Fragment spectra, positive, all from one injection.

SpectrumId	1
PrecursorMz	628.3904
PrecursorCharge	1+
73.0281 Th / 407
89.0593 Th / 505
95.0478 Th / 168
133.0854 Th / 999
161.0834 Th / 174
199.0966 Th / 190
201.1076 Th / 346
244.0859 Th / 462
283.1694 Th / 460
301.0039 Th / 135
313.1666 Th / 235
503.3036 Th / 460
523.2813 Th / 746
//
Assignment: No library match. No formula scored well. By mass alone: 89.0593 C4H9O2+, 73.0281 C3H5O2+. Retention time: 0.7 min.

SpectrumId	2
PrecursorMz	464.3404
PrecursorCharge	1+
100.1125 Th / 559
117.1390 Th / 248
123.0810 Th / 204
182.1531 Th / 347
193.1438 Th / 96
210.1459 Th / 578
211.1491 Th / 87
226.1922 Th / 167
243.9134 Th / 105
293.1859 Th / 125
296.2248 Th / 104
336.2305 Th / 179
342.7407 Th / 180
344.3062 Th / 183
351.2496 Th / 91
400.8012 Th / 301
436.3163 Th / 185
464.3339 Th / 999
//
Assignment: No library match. No formula scored well. By mass alone: 123.0810 C8H11O+, 117.1390 C6H17N2+, 100.1125 C6H14N+. Retention time: 1.0 min.

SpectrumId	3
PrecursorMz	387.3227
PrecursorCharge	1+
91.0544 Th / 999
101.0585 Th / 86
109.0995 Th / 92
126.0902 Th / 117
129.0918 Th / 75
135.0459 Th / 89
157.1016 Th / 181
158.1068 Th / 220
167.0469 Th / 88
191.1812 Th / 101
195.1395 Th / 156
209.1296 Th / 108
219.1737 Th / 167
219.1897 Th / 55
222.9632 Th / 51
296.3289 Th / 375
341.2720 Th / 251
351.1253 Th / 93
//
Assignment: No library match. Tentative formulas, best first: C21H43N2O4+ (47% of fragment height). By mass alone: 157.1016 C12H13+, 129.0918 C7H13O2+, 91.0544 C7H7+. Retention time: 3.1 min.

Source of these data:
Mass spectrometer: 6560 Q-TOF LC/MS
Study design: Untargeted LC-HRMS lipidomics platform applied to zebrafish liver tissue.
Run type: pooled QC
Project: Lipidomics of zebrafish liver tissues
Repository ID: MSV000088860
